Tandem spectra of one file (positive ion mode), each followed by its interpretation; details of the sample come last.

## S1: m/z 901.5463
(517.225 | 403)
(529.224 | 735) <C33H29N4O3+>
(545.218 | 4502) <C33H29N4O4+>
(562.220 | 398)
(563.228 | 2269) <C33H31N4O5+>
(573.213 | 1465) <C34H29N4O5+>
(605.239 | 9999) <C35H33N4O6+>
(622.241 | 1374) <C35H34N4O7+•>
(623.249 | 5693) <C35H35N4O7+>
(901.546 | 926) <C55H73N4O7+ (precursor)>
ID: Tentative composition C55H73N4O7+. Confidence 0.64. Observed at 8.4 min.
Structure candidates for C55H72N4O7 [M+H]+, most likely first: 0.43 C=Cc1c(C)c2cc3nc(c4c5[nH]c(cc6nc(cc1[nH]2)C(C=O)=C6CC)c(C)c5C(=O)C4(O)C(=O)OC)C(CCC(=O)OCC=C(C)CCCC(C)CCCC(C)CCCC(C)C)C3C | 0.57 other

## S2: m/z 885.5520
(547.234 | 9999) <C33H31N4O4+>
(579.261 | 1277) <C34H35N4O5+>
(606.247 | 2734) <C35H34N4O6+•>
(607.255 | 9540) <C35H35N4O6+>
(857.558 | 599) <C54H73N4O5+ (CO lost)>
(885.552 | 1554) <C55H73N4O6+ (precursor)>
ID: [M+H]+ of C55H72N4O6; a weak lead is Pheophytin-b, C=Cc1c(C)c2cc3nc(c4c5[nH]c(cc6nc(cc1[nH]2)C(C=O)=C6CC)c(C)c5C(=O)C4C(=O)OC)C(CCC(=O)OCC=C(C)CCCC(C)CCCC(C)CCCC(C)C)C3C or something close to it. Class: Tetrapyrroles and derivatives. Confidence 0.67. Observed at 8.4 min.
Structure candidates for C55H72N4O6 [M+H]+, most likely first: 0.67 Pheophytin-b, C=Cc1c(C)c2cc3nc(c4c5[nH]c(cc6nc(cc1[nH]2)C(C=O)=C6CC)c(C)c5C(=O)C4C(=O)OC)C(CCC(=O)OCC=C(C)CCCC(C)CCCC(C)CCCC(C)C)C3C | 0.33 other

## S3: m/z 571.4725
(67.055 | 1805) <C5H7+>
(69.071 | 3186) <C5H9+>
(81.070 | 2350) <C6H9+>
(83.086 | 4130) <C6H11+>
(93.070 | 2418) <C7H9+>
(95.086 | 2445) <C7H11+>
(97.102 | 3823) <C7H13+>
(107.086 | 1770) <C8H11+>
(121.101 | 2749) <C9H13+>
(571.472 | 9999) <C37H63O4+ (precursor)>
ID: Tentative composition C37H63O4+. Observed at 8.4 min.

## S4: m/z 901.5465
(529.223 | 703)
(545.218 | 4772) <C33H29N4O4+>
(563.228 | 2499) <C33H31N4O5+>
(573.213 | 1539) <C34H29N4O5+>
(595.255 | 431) <C34H35N4O6+>
(605.239 | 9999) <C35H33N4O6+>
(622.240 | 1307)
(623.249 | 5629) <C35H35N4O7+>
(873.550 | 463)
(901.546 | 994) <C55H73N4O7+ (precursor)>
ID: Tentative composition C55H73N4O7+. Confidence 0.64. Observed at 8.4 min.
Structure candidates for C55H72N4O7 [M+H]+, most likely first: 0.43 C=Cc1c(C)c2cc3nc(c4c5[nH]c(cc6nc(cc1[nH]2)C(C=O)=C6CC)c(C)c5C(=O)C4(O)C(=O)OC)C(CCC(=O)OCC=C(C)CCCC(C)CCCC(C)CCCC(C)C)C3C | 0.57 other

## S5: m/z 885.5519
(547.234 | 9584) <C33H31N4O4+>
(579.260 | 1202) <C34H35N4O5+>
(606.247 | 2558) <C35H34N4O6+•>
(607.255 | 9999) <C35H35N4O6+>
(857.559 | 550) <C54H73N4O5+ (CO lost)>
(885.552 | 1527) <C55H73N4O6+ (precursor)>
ID: [M+H]+ of C55H72N4O6; a weak lead is Pheophytin-b, C=Cc1c(C)c2cc3nc(c4c5[nH]c(cc6nc(cc1[nH]2)C(C=O)=C6CC)c(C)c5C(=O)C4C(=O)OC)C(CCC(=O)OCC=C(C)CCCC(C)CCCC(C)CCCC(C)C)C3C or something close to it. Confidence 0.67. Observed at 8.4 min.
Structure candidates for C55H72N4O6 [M+H]+, most likely first: 0.67 Pheophytin-b, C=Cc1c(C)c2cc3nc(c4c5[nH]c(cc6nc(cc1[nH]2)C(C=O)=C6CC)c(C)c5C(=O)C4C(=O)OC)C(CCC(=O)OCC=C(C)CCCC(C)CCCC(C)CCCC(C)C)C3C | 0.33 other

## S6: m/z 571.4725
(57.071 | 1991) <C4H9+>
(67.055 | 1963) <C5H7+>
(69.071 | 3508) <C5H9+>
(81.070 | 2676) <C6H9+>
(83.086 | 4267) <C6H11+>
(93.070 | 2900) <C7H9+>
(95.086 | 2420) <C7H11+>
(97.102 | 4287) <C7H13+>
(121.101 | 2700) <C9H13+>
(571.472 | 9999) <C37H63O4+ (precursor)>
ID: Tentative composition C37H63O4+. Observed at 8.4 min.

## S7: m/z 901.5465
(517.223 | 417)
(529.223 | 698)
(545.219 | 4621) <C33H29N4O4+>
(562.218 | 431)
(563.228 | 2490) <C33H31N4O5+>
(573.213 | 1705) <C34H29N4O5+>
(605.239 | 9999) <C35H33N4O6+>
(622.241 | 1158) <C35H34N4O7+•>
(623.249 | 5644) <C35H35N4O7+>
(901.547 | 870) <C55H73N4O7+ (precursor)>
ID: Tentative composition C55H73N4O7+. Confidence 0.64. Observed at 8.4 min.
Structure candidates for C55H72N4O7 [M+H]+, most likely first: 0.43 C=Cc1c(C)c2cc3nc(c4c5[nH]c(cc6nc(cc1[nH]2)C(C=O)=C6CC)c(C)c5C(=O)C4(O)C(=O)OC)C(CCC(=O)OCC=C(C)CCCC(C)CCCC(C)CCCC(C)C)C3C | 0.57 other

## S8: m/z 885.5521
(547.234 | 9999) <C33H31N4O4+>
(579.260 | 1308) <C34H35N4O5+>
(606.247 | 2519) <C35H34N4O6+•>
(607.255 | 9511) <C35H35N4O6+>
(857.561 | 592)
(885.552 | 1278) <C55H73N4O6+ (precursor)>
ID: [M+H]+ of C55H72N4O6; a weak lead is Pheophytin-b, C=Cc1c(C)c2cc3nc(c4c5[nH]c(cc6nc(cc1[nH]2)C(C=O)=C6CC)c(C)c5C(=O)C4C(=O)OC)C(CCC(=O)OCC=C(C)CCCC(C)CCCC(C)CCCC(C)C)C3C or something close to it. Confidence 0.67. Observed at 8.4 min.
Structure candidates for C55H72N4O6 [M+H]+, most likely first: 0.67 Pheophytin-b, C=Cc1c(C)c2cc3nc(c4c5[nH]c(cc6nc(cc1[nH]2)C(C=O)=C6CC)c(C)c5C(=O)C4C(=O)OC)C(CCC(=O)OCC=C(C)CCCC(C)CCCC(C)CCCC(C)C)C3C | 0.33 other

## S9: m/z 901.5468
(529.221 | 555)
(545.218 | 4619) <C33H29N4O4+>
(563.228 | 2387) <C33H31N4O5+>
(573.213 | 1689) <C34H29N4O5+>
(595.256 | 358)
(605.239 | 9999) <C35H33N4O6+>
(622.241 | 1199) <C35H34N4O7+•>
(623.249 | 5800) <C35H35N4O7+>
(873.549 | 386)
(901.545 | 871) <C55H73N4O7+ (precursor)>
ID: Tentative composition C55H73N4O7+. Confidence 0.64. Observed at 8.4 min.
Structure candidates for C55H72N4O7 [M+H]+, most likely first: 0.43 C=Cc1c(C)c2cc3nc(c4c5[nH]c(cc6nc(cc1[nH]2)C(C=O)=C6CC)c(C)c5C(=O)C4(O)C(=O)OC)C(CCC(=O)OCC=C(C)CCCC(C)CCCC(C)CCCC(C)C)C3C | 0.57 other

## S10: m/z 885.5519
(547.234 | 9999) <C33H31N4O4+>
(579.260 | 1305) <C34H35N4O5+>
(606.247 | 2507) <C35H34N4O6+•>
(607.255 | 9613) <C35H35N4O6+>
(857.556 | 594) <C54H73N4O5+ (CO lost)>
(885.553 | 1335) <C55H73N4O6+ (precursor)>
ID: [M+H]+ of C55H72N4O6; a weak lead is Pheophytin-b, C=Cc1c(C)c2cc3nc(c4c5[nH]c(cc6nc(cc1[nH]2)C(C=O)=C6CC)c(C)c5C(=O)C4C(=O)OC)C(CCC(=O)OCC=C(C)CCCC(C)CCCC(C)CCCC(C)C)C3C or something close to it. Class: Tetrapyrroles and derivatives. Confidence 0.67. Observed at 8.4 min.
Structure candidates for C55H72N4O6 [M+H]+, most likely first: 0.67 Pheophytin-b, C=Cc1c(C)c2cc3nc(c4c5[nH]c(cc6nc(cc1[nH]2)C(C=O)=C6CC)c(C)c5C(=O)C4C(=O)OC)C(CCC(=O)OCC=C(C)CCCC(C)CCCC(C)CCCC(C)C)C3C | 0.33 other

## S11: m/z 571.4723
(67.055 | 1745) <C5H7+>
(69.071 | 3418) <C5H9+>
(81.070 | 2517) <C6H9+>
(83.086 | 4292) <C6H11+>
(93.070 | 2423) <C7H9+>
(95.086 | 2312) <C7H11+>
(97.102 | 4277) <C7H13+>
(107.086 | 1759) <C8H11+>
(121.101 | 2583) <C9H13+>
(571.472 | 9999) <C37H63O4+ (precursor)>
ID: Tentative composition C37H63O4+. Observed at 8.4 min.

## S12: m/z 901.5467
(517.224 | 411) <C32H29N4O3+>
(529.224 | 793) <C33H29N4O3+>
(545.218 | 5029) <C33H29N4O4+>
(563.229 | 2145) <C33H31N4O5+>
(573.214 | 1715) <C34H29N4O5+>
(595.256 | 482) <C34H35N4O6+>
(605.239 | 9999) <C35H33N4O6+>
(622.241 | 1062) <C35H34N4O7+•>
(623.250 | 6186) <C35H35N4O7+>
(901.548 | 718) <C55H73N4O7+ (precursor)>
ID: Tentative composition C55H73N4O7+. Confidence 0.64. Observed at 8.4 min.
Structure candidates for C55H72N4O7 [M+H]+, most likely first: 0.43 C=Cc1c(C)c2cc3nc(c4c5[nH]c(cc6nc(cc1[nH]2)C(C=O)=C6CC)c(C)c5C(=O)C4(O)C(=O)OC)C(CCC(=O)OCC=C(C)CCCC(C)CCCC(C)CCCC(C)C)C3C | 0.57 other

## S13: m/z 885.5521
(547.234 | 9569) <C33H31N4O4+>
(579.260 | 1276) <C34H35N4O5+>
(606.247 | 2384) <C35H34N4O6+•>
(607.255 | 9999) <C35H35N4O6+>
(857.557 | 658) <C54H73N4O5+ (CO lost)>
(885.553 | 1343) <C55H73N4O6+ (precursor)>
ID: [M+H]+ of C55H72N4O6; a weak lead is Pheophytin-b, C=Cc1c(C)c2cc3nc(c4c5[nH]c(cc6nc(cc1[nH]2)C(C=O)=C6CC)c(C)c5C(=O)C4C(=O)OC)C(CCC(=O)OCC=C(C)CCCC(C)CCCC(C)CCCC(C)C)C3C or something close to it. Class: Tetrapyrroles and derivatives. Confidence 0.67. Observed at 8.4 min.
Structure candidates for C55H72N4O6 [M+H]+, most likely first: 0.67 Pheophytin-b, C=Cc1c(C)c2cc3nc(c4c5[nH]c(cc6nc(cc1[nH]2)C(C=O)=C6CC)c(C)c5C(=O)C4C(=O)OC)C(CCC(=O)OCC=C(C)CCCC(C)CCCC(C)CCCC(C)C)C3C | 0.33 other

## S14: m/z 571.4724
(55.055 | 1791) <C4H7+>
(67.055 | 2012) <C5H7+>
(69.071 | 3388) <C5H9+>
(81.071 | 2470) <C6H9+>
(83.086 | 3921) <C6H11+>
(93.070 | 2441) <C7H9+>
(95.086 | 2612) <C7H11+>
(97.102 | 3982) <C7H13+>
(121.101 | 2710) <C9H13+>
(571.472 | 9999) <C37H63O4+ (precursor)>
ID: Tentative composition C37H63O4+. Observed at 8.4 min.

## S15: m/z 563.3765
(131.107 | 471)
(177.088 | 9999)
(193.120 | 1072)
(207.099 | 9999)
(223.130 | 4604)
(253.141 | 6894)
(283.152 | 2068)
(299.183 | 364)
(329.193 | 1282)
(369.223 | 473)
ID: Ranked ion formulas (unconfirmed): C27H56NaO10+ (87% of fragment height). The first would be C27H56O10 as [M+Na]+. Assuming C27H56NaO10+: fragments: 329.193 C15H30NaO6+, 131.107 C7H15O2+. Observed at 8.4 min.

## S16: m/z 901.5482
(529.225 | 611)
(545.218 | 4023) <C33H29N4O4+>
(563.228 | 1418) <C33H31N4O5+>
(573.214 | 1987) <C34H29N4O5+>
(605.239 | 9999) <C35H33N4O6+>
(622.245 | 741)
(623.249 | 4345) <C35H35N4O7+>
(873.548 | 408)
(901.544 | 481) <C55H73N4O7+ (precursor)>
ID: Tentative composition C55H73N4O7+. Confidence 0.64. Observed at 8.5 min.
Structure candidates for C55H72N4O7 [M+H]+, most likely first: 0.43 C=Cc1c(C)c2cc3nc(c4c5[nH]c(cc6nc(cc1[nH]2)C(C=O)=C6CC)c(C)c5C(=O)C4(O)C(=O)OC)C(CCC(=O)OCC=C(C)CCCC(C)CCCC(C)CCCC(C)C)C3C | 0.57 other

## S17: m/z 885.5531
(547.234 | 9999) <C33H31N4O4+>
(579.261 | 1152) <C34H35N4O5+>
(606.247 | 2455) <C35H34N4O6+•>
(607.254 | 9291) <C35H35N4O6+>
(857.555 | 460)
(885.551 | 1345) <C55H73N4O6+ (precursor)>
ID: [M+H]+ of C55H72N4O6; a weak lead is Pheophytin-b, C=Cc1c(C)c2cc3nc(c4c5[nH]c(cc6nc(cc1[nH]2)C(C=O)=C6CC)c(C)c5C(=O)C4C(=O)OC)C(CCC(=O)OCC=C(C)CCCC(C)CCCC(C)CCCC(C)C)C3C or something close to it. Class: Tetrapyrroles and derivatives. Confidence 0.67. Observed at 8.5 min.
Structure candidates for C55H72N4O6 [M+H]+, most likely first: 0.67 Pheophytin-b, C=Cc1c(C)c2cc3nc(c4c5[nH]c(cc6nc(cc1[nH]2)C(C=O)=C6CC)c(C)c5C(=O)C4C(=O)OC)C(CCC(=O)OCC=C(C)CCCC(C)CCCC(C)CCCC(C)C)C3C | 0.33 other

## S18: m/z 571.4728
(57.071 | 1832) <C4H9+>
(69.071 | 3208) <C5H9+>
(81.070 | 2438) <C6H9+>
(83.086 | 4221) <C6H11+>
(93.070 | 2402) <C7H9+>
(95.086 | 2315) <C7H11+>
(97.102 | 4145) <C7H13+>
(107.086 | 1732) <C8H11+>
(121.101 | 2842) <C9H13+>
(571.472 | 9999) <C37H63O4+ (precursor)>
ID: Tentative composition C37H63O4+. Observed at 8.5 min.

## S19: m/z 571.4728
(67.055 | 2053) <C5H7+>
(69.071 | 3269) <C5H9+>
(81.070 | 2817) <C6H9+>
(83.086 | 4260) <C6H11+>
(93.070 | 2780) <C7H9+>
(95.086 | 2301) <C7H11+>
(97.102 | 4084) <C7H13+>
(107.086 | 1745) <C8H11+>
(121.101 | 2593) <C9H13+>
(571.472 | 9999) <C37H63O4+ (precursor)>
ID: Tentative composition C37H63O4+. Observed at 8.5 min.

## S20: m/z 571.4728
(55.055 | 1918) <C4H7+>
(69.071 | 3105) <C5H9+>
(81.070 | 2561) <C6H9+>
(83.086 | 3886) <C6H11+>
(93.070 | 2961) <C7H9+>
(95.086 | 2077) <C7H11+>
(97.102 | 4609) <C7H13+>
(107.086 | 1677) <C8H11+>
(121.101 | 2517) <C9H13+>
(571.472 | 9999) <C37H63O4+ (precursor)>
ID: Tentative composition C37H63O4+. Observed at 8.5 min.

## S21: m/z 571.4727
(55.055 | 1618) <C4H7+>
(67.055 | 1977) <C5H7+>
(69.071 | 3527) <C5H9+>
(81.071 | 2441) <C6H9+>
(83.086 | 4287) <C6H11+>
(93.070 | 2079) <C7H9+>
(95.086 | 2661) <C7H11+>
(97.102 | 3347) <C7H13+>
(121.101 | 2663) <C9H13+>
(571.472 | 9999) <C37H63O4+ (precursor)>
ID: Tentative composition C37H63O4+. Observed at 8.5 min.

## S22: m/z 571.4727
(55.055 | 1992) <C4H7+>
(67.055 | 1953) <C5H7+>
(69.071 | 2776) <C5H9+>
(81.071 | 2954) <C6H9+>
(83.086 | 4099) <C6H11+>
(93.070 | 2666) <C7H9+>
(95.086 | 2329) <C7H11+>
(97.102 | 3520) <C7H13+>
(121.102 | 1953) <C9H13+>
(571.472 | 9999) <C37H63O4+ (precursor)>
ID: Tentative composition C37H63O4+. Observed at 8.5 min.

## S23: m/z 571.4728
(67.055 | 2014) <C5H7+>
(69.071 | 2534) <C5H9+>
(81.070 | 2163) <C6H9+>
(83.086 | 3776) <C6H11+>
(93.070 | 2746) <C7H9+>
(95.086 | 2685) <C7H11+>
(97.102 | 3130) <C7H13+>
(121.101 | 2702) <C9H13+>
(135.117 | 1882) <C10H15+>
(571.472 | 9999) <C37H63O4+ (precursor)>
ID: Tentative composition C37H63O4+. Observed at 8.6 min.

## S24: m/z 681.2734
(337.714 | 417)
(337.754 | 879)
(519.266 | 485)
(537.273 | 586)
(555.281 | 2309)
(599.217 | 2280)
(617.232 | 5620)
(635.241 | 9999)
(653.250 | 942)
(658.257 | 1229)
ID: Ranked ion formulas (unconfirmed): C36H40F3N4O4S+ (70% of fragment height). Observed at 8.7 min.

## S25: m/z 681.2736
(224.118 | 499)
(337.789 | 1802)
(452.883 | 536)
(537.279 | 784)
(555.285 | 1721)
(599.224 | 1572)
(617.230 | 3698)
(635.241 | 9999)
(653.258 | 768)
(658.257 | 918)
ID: Ranked ion formulas (unconfirmed): C36H40F3N4O4S+ (62% of fragment height). Observed at 8.7 min.

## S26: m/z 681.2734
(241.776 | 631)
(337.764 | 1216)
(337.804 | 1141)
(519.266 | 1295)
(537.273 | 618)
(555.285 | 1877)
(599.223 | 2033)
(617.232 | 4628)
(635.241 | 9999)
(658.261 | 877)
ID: Unassigned. Observed at 8.7 min.

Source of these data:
Organism or sample type: Rohdea japonica
Mass spectrometer: Orbitrap Fusion
Material: leaf
Setting: botanical garden, adult live plants
Data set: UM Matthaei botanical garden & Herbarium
